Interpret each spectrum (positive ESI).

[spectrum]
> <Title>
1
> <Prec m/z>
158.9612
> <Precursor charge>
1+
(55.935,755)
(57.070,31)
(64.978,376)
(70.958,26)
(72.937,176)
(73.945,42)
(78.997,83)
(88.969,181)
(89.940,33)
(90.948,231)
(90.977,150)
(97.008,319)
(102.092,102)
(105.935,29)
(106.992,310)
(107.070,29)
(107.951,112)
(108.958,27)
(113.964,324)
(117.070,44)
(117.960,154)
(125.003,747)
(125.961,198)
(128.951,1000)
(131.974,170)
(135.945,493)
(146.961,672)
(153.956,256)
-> Reads as inorganic or metal-containing ion. RT 8.3 min.

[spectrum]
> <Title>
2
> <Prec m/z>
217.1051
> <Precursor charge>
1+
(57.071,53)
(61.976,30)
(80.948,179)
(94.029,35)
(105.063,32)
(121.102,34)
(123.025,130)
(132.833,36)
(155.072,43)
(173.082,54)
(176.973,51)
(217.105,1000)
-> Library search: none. No formula scored well. RT 8.3 min.

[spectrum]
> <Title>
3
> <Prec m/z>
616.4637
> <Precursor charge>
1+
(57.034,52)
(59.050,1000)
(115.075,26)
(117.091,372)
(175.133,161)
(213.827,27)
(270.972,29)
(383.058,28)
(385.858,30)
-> [M+NH4]+ of C30H62O11, probably PPG (10), CC(O)COC(C)COC(C)COC(C)COC(C)COC(C)COC(C)COC(C)COC(C)COC(C)CO. Class: Organooxygen compounds. RT 8.4 min.
Candidates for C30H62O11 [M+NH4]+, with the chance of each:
PPG (10), CC(O)COC(C)COC(C)COC(C)COC(C)COC(C)COC(C)COC(C)COC(C)COC(C)CO 0.81
CC(O)COC(C)COC(C)COC(C)COC(C)COCC(C)OCC(C)OCC(C)OCC(C)OCC(C)O 0.06
something else 0.13
Peak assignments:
57.034 = C3H5O+
59.050 = C3H7O+
117.091 = C6H13O2+
175.133 = C9H19O3+

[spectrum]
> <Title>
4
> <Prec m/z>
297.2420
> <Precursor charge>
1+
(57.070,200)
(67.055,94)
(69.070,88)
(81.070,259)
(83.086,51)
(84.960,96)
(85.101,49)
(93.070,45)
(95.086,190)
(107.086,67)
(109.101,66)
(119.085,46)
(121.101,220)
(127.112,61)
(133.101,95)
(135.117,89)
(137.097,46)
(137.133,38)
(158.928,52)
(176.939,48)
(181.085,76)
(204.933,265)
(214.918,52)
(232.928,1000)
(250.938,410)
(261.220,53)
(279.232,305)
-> Ion formula C18H33O3+; adduct and structure open. Much of the strong signal is not assigned to this ion. RT 8.4 min.

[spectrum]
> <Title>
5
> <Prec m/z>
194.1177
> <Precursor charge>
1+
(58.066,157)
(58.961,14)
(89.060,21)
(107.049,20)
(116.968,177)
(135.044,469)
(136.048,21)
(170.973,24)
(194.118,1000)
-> [M]+ of C11H16NO2; a weak lead is (4-carboxyphenyl)methyl-trimethylazanium, C[N+](C)(C)Cc1ccc(C(=O)O)cc1 or something close to it. RT 8.4 min.
Candidates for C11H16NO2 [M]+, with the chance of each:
(4-carboxyphenyl)methyl-trimethylazanium, C[N+](C)(C)Cc1ccc(C(=O)O)cc1 0.34
(3-carboxyphenyl)methyl-trimethylazanium, C[N+](C)(C)Cc1cccc(C(=O)O)c1 0.06
something else 0.60
Peak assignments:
58.066 = C3H8N+
107.049 = C7H7O+ loss of C4H9NO
135.044 = C8H7O2+ loss of C3H9N
194.118 = precursor

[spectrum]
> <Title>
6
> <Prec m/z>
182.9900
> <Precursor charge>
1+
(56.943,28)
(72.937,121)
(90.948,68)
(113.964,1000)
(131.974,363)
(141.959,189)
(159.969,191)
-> Reads as inorganic or metal-containing ion. RT 8.4 min.

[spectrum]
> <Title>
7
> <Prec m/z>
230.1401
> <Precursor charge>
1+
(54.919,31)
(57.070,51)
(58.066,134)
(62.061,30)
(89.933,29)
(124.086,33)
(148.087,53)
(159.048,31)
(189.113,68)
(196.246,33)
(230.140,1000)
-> Tentative composition C12H16N5+. This spectrum alone may not be enough to confirm it. RT 8.4 min.
Peak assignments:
57.070 = C4H9+
58.066 = C3H8N+
148.087 = C8H10N3+ loss of C4H6N2
189.113 = C10H13N4+ loss of C2H3N
230.140 = precursor

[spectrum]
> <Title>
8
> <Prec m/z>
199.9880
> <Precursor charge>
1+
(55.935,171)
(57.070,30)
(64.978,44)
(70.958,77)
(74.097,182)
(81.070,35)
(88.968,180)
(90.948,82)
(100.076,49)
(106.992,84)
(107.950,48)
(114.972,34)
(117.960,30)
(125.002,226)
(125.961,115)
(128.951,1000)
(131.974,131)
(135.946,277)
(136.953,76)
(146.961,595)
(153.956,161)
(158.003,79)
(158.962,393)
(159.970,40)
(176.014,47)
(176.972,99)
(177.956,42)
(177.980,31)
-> Reads as inorganic or metal-containing ion. RT 8.4 min.

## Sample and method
Mass spectrometer: Q-Exactive plus
Run type: blank
Study: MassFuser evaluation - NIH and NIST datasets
